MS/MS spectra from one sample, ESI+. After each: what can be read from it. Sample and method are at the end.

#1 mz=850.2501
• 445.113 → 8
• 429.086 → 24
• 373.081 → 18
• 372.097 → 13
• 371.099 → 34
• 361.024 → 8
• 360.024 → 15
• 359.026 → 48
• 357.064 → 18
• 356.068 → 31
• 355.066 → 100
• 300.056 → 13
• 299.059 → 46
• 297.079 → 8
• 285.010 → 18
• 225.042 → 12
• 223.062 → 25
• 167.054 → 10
Reads as siloxane background ion. RT = 9.3 min

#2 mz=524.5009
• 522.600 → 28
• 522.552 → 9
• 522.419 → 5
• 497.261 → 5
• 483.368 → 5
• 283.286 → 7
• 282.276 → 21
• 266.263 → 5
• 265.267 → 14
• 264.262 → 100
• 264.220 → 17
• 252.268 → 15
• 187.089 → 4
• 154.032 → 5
The ion is C33H66NO3+. A better scan would help confirm this. Some main peaks are unassigned, so the spectrum may be mixed. RT = 9.1 min

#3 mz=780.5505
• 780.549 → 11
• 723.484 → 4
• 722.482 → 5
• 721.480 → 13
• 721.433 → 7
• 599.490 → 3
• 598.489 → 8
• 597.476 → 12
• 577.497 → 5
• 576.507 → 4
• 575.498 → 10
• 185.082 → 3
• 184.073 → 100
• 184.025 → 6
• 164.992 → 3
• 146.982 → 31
Ion formula probably C42H80NNaO8P+. Likely class: Glycerophospholipids. RT = 9.6 min.
Annotated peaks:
- 146.982 = C2H5NaO4P+
- 184.025 = C7H6NO5+
- 721.480 = C39H71NaO8P+ (C3H9N lost)
- 780.549 = C42H80NNaO8P+ precursor

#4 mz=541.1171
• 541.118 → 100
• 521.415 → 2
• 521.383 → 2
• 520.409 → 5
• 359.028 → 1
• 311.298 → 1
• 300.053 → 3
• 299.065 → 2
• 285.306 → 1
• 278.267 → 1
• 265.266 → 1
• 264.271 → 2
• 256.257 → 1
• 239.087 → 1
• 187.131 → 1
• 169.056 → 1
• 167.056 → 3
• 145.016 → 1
Reads as siloxane background ion. A better scan would help confirm this. RT = 9.3 min

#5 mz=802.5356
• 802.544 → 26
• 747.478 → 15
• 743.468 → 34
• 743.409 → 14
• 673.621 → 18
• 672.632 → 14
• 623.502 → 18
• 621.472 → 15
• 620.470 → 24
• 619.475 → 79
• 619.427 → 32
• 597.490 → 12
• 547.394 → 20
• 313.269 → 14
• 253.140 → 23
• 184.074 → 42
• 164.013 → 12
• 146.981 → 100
Ion formula probably C46H77NO8P+. Likely class: Glycerophospholipids. RT = 9.6 min.
Annotated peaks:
- 619.427 = C33H64O8P+
- 619.475 = C41H63O4+
- 743.468 = C43H68O8P+ (C3H9N lost)
- 802.544 = C46H77NO8P+ precursor

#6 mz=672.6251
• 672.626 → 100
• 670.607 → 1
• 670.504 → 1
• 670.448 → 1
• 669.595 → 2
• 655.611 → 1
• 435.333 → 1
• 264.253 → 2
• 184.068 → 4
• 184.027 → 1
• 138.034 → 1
Ion formula probably C42H83NNaO3+. This ion alone may not settle the call. RT = 9.5 min

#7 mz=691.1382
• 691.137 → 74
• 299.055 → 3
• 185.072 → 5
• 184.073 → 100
Reads as inorganic or metal-containing ion. A better scan would help confirm this. RT = 9.1 min

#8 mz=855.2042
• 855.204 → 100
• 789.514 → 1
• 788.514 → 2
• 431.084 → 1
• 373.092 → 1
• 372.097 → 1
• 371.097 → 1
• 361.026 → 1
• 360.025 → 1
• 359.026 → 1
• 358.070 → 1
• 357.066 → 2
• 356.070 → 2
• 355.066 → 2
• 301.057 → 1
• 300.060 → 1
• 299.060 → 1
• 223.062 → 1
Ion formula probably C42H40NaO18+. A better scan would help confirm this. RT = 9.3 min.
Annotated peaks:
- 223.062 = C11H11O5+
- 301.057 = C12H13O9+
- 855.204 = C42H40NaO18+ precursor

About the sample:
Source given for the study: animalia
Instrument: maXis
Preparation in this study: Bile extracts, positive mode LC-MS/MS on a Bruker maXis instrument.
Method: positive mode LC-MS/MS, maXis
Material: bile
Project: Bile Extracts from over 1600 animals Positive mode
Tags: Bile Acids, Animals, Bile Salts
